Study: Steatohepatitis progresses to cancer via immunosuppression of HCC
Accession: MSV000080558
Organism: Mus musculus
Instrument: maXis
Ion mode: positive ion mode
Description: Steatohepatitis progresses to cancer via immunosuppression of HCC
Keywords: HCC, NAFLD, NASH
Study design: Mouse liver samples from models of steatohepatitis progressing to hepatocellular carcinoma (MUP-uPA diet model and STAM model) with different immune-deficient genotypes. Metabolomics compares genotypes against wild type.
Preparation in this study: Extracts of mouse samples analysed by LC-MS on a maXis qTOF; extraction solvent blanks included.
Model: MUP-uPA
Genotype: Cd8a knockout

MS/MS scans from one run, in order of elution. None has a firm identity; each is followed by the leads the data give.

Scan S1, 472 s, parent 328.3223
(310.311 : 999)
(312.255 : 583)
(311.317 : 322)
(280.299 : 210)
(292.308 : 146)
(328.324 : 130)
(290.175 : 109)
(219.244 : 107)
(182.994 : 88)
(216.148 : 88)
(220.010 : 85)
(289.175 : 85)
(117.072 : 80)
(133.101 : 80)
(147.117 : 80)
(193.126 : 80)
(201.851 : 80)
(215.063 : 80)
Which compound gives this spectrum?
Ion formula C20H42NO2+; adduct and structure open.

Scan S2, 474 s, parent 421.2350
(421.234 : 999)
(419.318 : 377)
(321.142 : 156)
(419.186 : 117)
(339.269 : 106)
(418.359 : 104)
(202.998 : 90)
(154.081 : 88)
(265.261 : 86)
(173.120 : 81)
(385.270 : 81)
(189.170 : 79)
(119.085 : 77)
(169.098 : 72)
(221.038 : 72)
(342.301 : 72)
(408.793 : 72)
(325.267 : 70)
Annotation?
Best ion formula, uncertain: C18H39NaO7P+. This scan alone may not settle the call.

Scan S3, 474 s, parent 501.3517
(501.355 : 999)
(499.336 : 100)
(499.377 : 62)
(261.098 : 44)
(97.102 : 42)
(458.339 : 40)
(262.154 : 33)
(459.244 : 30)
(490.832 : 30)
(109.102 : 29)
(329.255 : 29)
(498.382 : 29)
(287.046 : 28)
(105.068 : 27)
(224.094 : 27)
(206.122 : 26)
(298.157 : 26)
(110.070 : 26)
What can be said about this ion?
Low-mass fragments fit 109.102 C8H13+, 97.102 C7H13+.

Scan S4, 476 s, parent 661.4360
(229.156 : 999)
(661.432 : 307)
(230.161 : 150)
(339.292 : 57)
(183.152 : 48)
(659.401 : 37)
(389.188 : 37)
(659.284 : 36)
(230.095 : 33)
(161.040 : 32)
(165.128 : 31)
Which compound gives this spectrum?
Best ion formula, uncertain: C36H61N4O5S+. This scan alone may not settle the call.
Assigned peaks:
661.432: C36H61N4O5S+ precursor
339.292: C21H39O3+
229.156: C11H21N2O3+
183.152: C10H19N2O+

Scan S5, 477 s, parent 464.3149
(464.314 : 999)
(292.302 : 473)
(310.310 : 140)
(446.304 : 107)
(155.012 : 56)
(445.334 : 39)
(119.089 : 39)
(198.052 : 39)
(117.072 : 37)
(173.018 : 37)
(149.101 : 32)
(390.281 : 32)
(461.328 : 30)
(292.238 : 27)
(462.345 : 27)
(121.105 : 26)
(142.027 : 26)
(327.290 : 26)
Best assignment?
Ion C23H47NO6P+, likely [M+H]+ of C23H46NO6P; structure open. Likely class: Glycerophospholipids.
Assigned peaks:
464.314: C23H47NO6P+ precursor
446.304: C23H45NO5P+
390.281: C20H41NO4P+
327.290: C20H39O3+
310.310: C20H40NO+
292.302: C20H38N+
198.052: C5H13NO5P+
142.027: C2H9NO4P+

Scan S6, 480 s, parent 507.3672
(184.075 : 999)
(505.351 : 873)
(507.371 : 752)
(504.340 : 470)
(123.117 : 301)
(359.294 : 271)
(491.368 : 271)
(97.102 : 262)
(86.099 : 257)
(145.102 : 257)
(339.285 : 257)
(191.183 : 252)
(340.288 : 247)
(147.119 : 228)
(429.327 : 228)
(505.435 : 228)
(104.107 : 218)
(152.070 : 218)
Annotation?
Low-mass fragments fit 104.107 C5H14NO+, 97.102 C7H13+, 86.099 C5H12N+. Often a marker: 104.107 (choline); isomers are possible.

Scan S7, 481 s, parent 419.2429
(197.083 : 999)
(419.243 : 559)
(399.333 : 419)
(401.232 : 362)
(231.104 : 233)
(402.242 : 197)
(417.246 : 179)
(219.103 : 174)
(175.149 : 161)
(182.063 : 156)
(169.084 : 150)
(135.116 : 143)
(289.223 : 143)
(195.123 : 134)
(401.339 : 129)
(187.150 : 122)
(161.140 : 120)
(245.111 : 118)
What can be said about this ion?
Ion formula C24H35O6+; adduct and structure open. This scan alone may not settle the call.
Assigned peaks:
419.243: C24H35O6+ precursor
401.232: C24H33O5+
231.104: C14H15O3+
219.103: C13H15O3+
197.083: C10H13O4+
195.123: C8H19O5+
187.150: C14H19+
175.149: C13H19+
135.116: C10H15+

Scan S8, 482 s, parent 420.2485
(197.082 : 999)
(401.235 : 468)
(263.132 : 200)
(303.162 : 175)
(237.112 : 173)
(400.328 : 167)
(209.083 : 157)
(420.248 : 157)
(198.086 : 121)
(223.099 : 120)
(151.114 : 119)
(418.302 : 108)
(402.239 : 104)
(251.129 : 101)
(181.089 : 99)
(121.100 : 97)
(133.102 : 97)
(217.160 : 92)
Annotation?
Best ion formula, uncertain: C24H35O6+. What was isolated is the M+1 isotope of that ion.

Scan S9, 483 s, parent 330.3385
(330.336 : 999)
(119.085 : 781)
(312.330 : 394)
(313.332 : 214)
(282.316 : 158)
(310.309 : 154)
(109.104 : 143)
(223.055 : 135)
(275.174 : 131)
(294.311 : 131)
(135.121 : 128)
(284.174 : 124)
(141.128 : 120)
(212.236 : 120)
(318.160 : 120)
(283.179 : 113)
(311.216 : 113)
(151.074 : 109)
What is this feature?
Best ion formula, uncertain: C20H44NO2+.

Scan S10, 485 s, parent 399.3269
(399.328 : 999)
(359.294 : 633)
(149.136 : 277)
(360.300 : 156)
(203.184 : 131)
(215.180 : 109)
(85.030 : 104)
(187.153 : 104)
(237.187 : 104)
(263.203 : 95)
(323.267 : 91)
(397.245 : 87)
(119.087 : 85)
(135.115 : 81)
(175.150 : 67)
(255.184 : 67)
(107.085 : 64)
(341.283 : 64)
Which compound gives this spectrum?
Best ion formula, uncertain: C27H43O2+.
Assigned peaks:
399.328: C27H43O2+ precursor
359.294: C24H39O2+
341.283: C24H37O+
263.203: C17H27O2+
237.187: C15H25O2+
215.180: C16H23+
175.150: C13H19+
119.087: C9H11+
107.085: C8H11+
85.030: C4H5O2+

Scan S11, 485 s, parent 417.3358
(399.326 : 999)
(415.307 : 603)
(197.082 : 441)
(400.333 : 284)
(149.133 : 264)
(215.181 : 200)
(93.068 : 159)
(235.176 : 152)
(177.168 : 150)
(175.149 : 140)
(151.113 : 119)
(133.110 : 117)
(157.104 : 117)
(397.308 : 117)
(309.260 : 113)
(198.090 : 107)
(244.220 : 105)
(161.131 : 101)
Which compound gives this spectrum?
Best ion formula, uncertain: C27H45O3+.

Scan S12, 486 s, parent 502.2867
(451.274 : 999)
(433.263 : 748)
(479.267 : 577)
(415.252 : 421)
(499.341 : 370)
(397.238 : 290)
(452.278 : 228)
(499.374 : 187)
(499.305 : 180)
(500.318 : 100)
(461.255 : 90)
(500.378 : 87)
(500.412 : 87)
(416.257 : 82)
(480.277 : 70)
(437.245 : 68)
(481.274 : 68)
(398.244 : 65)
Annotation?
Tentatively the lipid LPE 18:1 (C23H46NO7P, [M+Na]+). Another ion of the same compound would help confirm this.

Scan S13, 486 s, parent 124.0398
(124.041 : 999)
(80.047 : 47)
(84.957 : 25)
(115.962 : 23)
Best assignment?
Best ion formula, uncertain: C6H6NO2+.

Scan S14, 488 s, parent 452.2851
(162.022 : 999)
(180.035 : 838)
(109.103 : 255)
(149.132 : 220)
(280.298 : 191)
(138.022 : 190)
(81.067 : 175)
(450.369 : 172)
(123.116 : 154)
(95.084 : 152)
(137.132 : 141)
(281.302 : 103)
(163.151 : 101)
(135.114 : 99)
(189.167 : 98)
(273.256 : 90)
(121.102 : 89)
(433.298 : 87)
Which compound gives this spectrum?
Ion C25H42NO4S+, likely [M+H]+ of C25H41NO4S; structure open.
Assigned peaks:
280.298: C19H38N+
273.256: C20H33+
180.035: C5H10NO4S+
162.022: C5H8NO3S+
149.132: C11H17+
138.022: C3H8NO3S+
137.132: C10H17+
123.116: C9H15+
121.102: C9H13+
109.103: C8H13+
Ranked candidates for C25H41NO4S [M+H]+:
CC(=O)NC(CS(=O)CC=C(C)CCC=C(C)CCC=C(C)CCC=C(C)C)C(=O)O, p=0.54
something else, p=0.46

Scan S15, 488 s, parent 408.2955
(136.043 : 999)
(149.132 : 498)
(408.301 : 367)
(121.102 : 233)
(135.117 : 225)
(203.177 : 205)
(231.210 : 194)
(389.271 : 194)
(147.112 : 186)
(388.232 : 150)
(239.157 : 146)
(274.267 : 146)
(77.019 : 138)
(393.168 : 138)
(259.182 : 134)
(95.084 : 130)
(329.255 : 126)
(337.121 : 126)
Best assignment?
Best ion formula, uncertain: C24H42NO2S+. This scan alone may not settle the call.
Assigned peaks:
329.255: C19H37O2S+
231.210: C17H27+
149.132: C11H17+
136.043: C4H10NO2S+
135.117: C10H15+
121.102: C9H13+
Ranked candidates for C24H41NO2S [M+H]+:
COC(=O)C(N)CSCC=C(C)CCC=C(C)CCC=C(C)CCC=C(C)C, p=0.15
COC(=O)C(N)CSC(C=C(C)CCC=C(C)C)CC=C(C)CCC=C(C)C, p=0.04
CC(C)=CCCC(C)=CCCC(C)=CCCC(C)=CCN(C)C(CS)C(=O)O, p=0.03
something else, p=0.78

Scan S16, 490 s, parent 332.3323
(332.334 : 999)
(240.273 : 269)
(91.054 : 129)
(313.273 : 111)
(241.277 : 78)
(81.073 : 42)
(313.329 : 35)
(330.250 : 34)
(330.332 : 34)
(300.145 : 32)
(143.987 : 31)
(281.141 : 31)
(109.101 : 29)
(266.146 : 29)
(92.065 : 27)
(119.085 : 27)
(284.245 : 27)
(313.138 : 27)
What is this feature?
Best ion formula, uncertain: C23H42N+.

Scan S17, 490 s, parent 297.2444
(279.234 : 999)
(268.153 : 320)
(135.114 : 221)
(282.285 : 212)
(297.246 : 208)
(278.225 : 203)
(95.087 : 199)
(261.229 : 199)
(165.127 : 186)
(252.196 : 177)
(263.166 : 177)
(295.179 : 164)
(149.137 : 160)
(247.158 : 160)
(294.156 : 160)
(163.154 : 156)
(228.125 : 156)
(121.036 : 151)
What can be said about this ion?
Ion formula C18H33O3+; adduct and structure open. Some main peaks are unassigned, so the spectrum may be mixed.

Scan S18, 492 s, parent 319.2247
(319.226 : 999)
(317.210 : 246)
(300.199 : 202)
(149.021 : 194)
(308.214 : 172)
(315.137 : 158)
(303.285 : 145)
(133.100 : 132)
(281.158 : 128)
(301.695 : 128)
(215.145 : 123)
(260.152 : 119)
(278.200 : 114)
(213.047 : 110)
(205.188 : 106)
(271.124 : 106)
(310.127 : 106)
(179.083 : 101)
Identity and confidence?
Best ion formula, uncertain: C20H31O3+. This scan alone may not settle the call. Some main peaks are unassigned, so the spectrum may be mixed.

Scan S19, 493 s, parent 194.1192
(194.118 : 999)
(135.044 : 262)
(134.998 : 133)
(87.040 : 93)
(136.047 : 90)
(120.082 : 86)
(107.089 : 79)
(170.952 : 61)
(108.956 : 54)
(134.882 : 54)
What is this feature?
Ion formula C11H16NO2+; adduct and structure open. This scan alone may not settle the call.

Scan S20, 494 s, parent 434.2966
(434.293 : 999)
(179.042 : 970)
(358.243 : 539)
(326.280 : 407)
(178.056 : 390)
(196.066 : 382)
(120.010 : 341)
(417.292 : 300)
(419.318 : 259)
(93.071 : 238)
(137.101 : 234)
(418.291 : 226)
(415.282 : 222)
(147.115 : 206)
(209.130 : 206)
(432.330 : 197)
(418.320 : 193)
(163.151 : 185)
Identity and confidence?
Best ion formula, uncertain: C22H44NO5S+. This scan alone may not settle the call.
Assigned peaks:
434.293: C22H44NO5S+ precursor
358.243: C19H36NO3S+
196.066: C6H14NO4S+
178.056: C6H12NO3S+
93.071: C7H9+
Ranked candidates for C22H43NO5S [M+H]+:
CCCCCCCCCCCCCCCC(=O)NC(CSCC(O)CO)C(=O)O, p=0.24
4-ethylsulfonyl-2-(hexadecanoylamino)butanoic acid, CCCCCCCCCCCCCCCC(=O)NC(CCS(=O)(=O)CC)C(=O)O, p=0.09
CCCCCCCCCCCCCCCC(=O)NC(CSC(C)C(O)O)C(=O)O, p=0.03
something else, p=0.64

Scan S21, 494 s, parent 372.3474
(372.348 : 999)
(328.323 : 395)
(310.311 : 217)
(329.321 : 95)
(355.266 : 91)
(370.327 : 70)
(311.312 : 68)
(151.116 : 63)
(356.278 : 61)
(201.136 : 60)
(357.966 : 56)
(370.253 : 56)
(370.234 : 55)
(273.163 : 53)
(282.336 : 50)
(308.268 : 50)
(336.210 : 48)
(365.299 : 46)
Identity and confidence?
Best ion formula, uncertain: C22H46NO3+.

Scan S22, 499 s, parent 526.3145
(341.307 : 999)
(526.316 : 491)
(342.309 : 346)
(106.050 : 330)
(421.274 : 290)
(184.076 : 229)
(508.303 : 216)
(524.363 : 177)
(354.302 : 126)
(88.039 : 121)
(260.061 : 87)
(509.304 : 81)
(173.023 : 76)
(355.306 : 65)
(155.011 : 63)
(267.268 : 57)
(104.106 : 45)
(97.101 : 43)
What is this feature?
Probably LPS 18:0, C24H48NO9P, as [M+H]+.
Assigned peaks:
526.316: C24H49NO9P+ precursor
508.303: C24H47NO8P+
421.274: C21H42O6P+
354.302: C21H40NO3+
341.307: C21H41O3+
267.268: C18H35O+
155.011: C3H8O5P+
106.050: C3H8NO3+
104.106: C5H14NO+
97.101: C7H13+
88.039: C3H6NO2+

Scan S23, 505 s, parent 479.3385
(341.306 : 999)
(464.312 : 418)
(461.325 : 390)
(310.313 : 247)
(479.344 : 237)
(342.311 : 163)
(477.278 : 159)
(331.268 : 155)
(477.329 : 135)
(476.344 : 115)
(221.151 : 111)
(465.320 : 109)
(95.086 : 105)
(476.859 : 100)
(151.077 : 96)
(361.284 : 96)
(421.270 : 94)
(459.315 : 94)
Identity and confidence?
Best ion formula, uncertain: C28H47O6+. This scan alone may not settle the call.
Assigned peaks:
479.344: C28H47O6+ precursor
465.320: C27H45O6+
461.325: C28H45O5+
341.306: C21H41O3+
331.268: C22H35O2+
151.077: C9H11O2+
95.086: C7H11+
Ranked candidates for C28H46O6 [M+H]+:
CC1CC2(OC3CC4C5CCC6CC(O)C(O)CC6(C)C5C(O)CC4(C)C3C2(C)O)OC1(C)C, p=0.11
CC1CC2(OC3CC4C5CCC6CC(O)CCC6(C)C5C(O)CC4(C)C3C2(O)CO)OC1(C)C, p=0.05
something else, p=0.84

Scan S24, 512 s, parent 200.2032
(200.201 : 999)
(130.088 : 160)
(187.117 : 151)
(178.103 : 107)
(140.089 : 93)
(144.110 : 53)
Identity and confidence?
Best ion formula, uncertain: C12H26NO+. This scan alone may not settle the call.

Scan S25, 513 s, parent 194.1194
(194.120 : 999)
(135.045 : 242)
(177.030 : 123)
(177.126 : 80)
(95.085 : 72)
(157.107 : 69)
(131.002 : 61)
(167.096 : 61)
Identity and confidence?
Best ion formula, uncertain: C11H16NO2+.
Assigned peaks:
194.120: C11H16NO2+ precursor
135.045: C8H7O2+
95.085: C7H11+
Ranked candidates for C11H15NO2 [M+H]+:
1,3-Benzodioxolylbutanamine, CCC(N)Cc1ccc2c(c1)OCO2, p=0.14
something else, p=0.86
